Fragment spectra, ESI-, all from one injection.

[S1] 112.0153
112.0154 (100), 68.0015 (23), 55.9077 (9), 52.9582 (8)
C3H2N3O2-; most likely C3H3N3O2 as [M-H]-. No structure assigned. The spectrum may be mixed. Retention time: 2.2 min. CE 40.
Ranked candidates for C3H3N3O2 [M-H]-: Nitroimidazole, O=[N+]([O-])c1ncc[nH]1 37% | 5-nitro-1H-imidazole, O=[N+]([O-])c1cnc[nH]1 4% | none of these 59%
Peak formulas, by exact mass: 112.0154: C3H2N3O2- precursor | 68.0015: C2N2O-•

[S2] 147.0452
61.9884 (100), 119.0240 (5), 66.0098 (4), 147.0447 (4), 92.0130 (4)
Best ion formula, uncertain: C9H7O2-. Some main peaks are unassigned, so the spectrum may be mixed. The spectrum may be mixed. Retention time: 2.2 min. CE 40.

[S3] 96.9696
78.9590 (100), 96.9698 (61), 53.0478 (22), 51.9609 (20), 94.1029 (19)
Likely inorganic or metal-containing ion. The spectrum may be mixed. Retention time: 2.3 min. CE 30.

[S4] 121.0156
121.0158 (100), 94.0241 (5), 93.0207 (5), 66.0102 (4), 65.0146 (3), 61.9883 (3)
Best ion formula, uncertain: C4HN4O-. The spectrum may be mixed. Retention time: 2.2 min. CE 40.
Peak formulas, by exact mass: 121.0158: C4HN4O- precursor | 65.0146: C3HN2- loss of CN2O

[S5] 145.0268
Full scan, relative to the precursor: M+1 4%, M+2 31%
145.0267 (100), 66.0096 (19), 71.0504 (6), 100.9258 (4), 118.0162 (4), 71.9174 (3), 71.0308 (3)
Precursor loses HCN to 118.0162. Retention time: 2.2 min. CE 40.

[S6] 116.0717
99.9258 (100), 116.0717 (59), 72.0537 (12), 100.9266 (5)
Best ion formula, uncertain: C5H10NO2-. The spectrum may be mixed. Retention time: 2.2 min. CE 30.

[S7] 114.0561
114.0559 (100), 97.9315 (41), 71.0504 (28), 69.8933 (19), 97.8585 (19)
Composition C5H8NO2-; not identified further. The spectrum may be mixed. Retention time: 2.2 min. CE 40.

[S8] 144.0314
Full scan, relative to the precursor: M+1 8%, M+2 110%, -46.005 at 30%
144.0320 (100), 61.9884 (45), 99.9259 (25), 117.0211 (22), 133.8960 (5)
Best ion formula, uncertain: C6H2N5-. Retention time: 2.3 min. CE 40.

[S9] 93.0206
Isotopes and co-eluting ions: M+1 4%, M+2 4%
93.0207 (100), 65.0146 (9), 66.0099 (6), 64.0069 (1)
C3HN4-; most likely C3H2N4 as [M-H]-. No structure assigned. Retention time: 2.2 min. CE 40.

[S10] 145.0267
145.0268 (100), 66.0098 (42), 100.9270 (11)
Composition C5HN6-; not identified further. This scan alone may not settle the call. Retention time: 2.3 min. CE 40.

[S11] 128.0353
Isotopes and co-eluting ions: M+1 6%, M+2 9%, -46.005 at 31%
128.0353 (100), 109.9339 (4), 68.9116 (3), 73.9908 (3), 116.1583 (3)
Best ion formula, uncertain: C5H6NO3-. Retention time: 2.2 min. CE 20.

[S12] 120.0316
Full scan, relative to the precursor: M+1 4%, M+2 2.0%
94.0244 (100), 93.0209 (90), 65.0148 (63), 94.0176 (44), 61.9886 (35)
Composition C4H2N5-; not identified further. Some main peaks are unassigned, so the spectrum may be mixed. Retention time: 2.3 min. CE 40.

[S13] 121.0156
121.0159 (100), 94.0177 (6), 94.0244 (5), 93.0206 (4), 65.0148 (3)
Best ion formula, uncertain: C4HN4O-. The spectrum may be mixed. Retention time: 2.1 min. CE 40.

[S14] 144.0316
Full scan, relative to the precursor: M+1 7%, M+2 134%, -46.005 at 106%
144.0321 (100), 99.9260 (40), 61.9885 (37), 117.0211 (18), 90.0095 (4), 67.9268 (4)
Best ion formula, uncertain: C6H2N5-. Retention time: 2.2 min. CE 40.

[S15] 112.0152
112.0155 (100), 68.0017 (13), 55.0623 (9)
C3H2N3O2-; most likely C3H3N3O2 as [M-H]-. No structure assigned. This scan alone may not settle the call. Retention time: 2.3 min. CE 40.
Ranked candidates for C3H3N3O2 [M-H]-: Nitroimidazole, O=[N+]([O-])c1ncc[nH]1 30% | 5-nitro-1H-imidazole, O=[N+]([O-])c1cnc[nH]1 3% | none of these 67%
Peak formulas, by exact mass: 112.0155: C3H2N3O2- precursor | 68.0017: C2N2O-•

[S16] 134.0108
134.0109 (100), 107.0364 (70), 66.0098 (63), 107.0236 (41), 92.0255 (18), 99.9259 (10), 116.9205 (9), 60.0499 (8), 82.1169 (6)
Unknown. The spectrum may be mixed. Retention time: 2.3 min. CE 40.

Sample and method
MS platform: Thermo Orbitrap Exploris 120
Run details: run type: pooled QC; chromatography: HILIC; Atlantis Premier BEH Z-HILIC Column (2.1 × 100 mm, 1.7 μm); material: Colon
Title: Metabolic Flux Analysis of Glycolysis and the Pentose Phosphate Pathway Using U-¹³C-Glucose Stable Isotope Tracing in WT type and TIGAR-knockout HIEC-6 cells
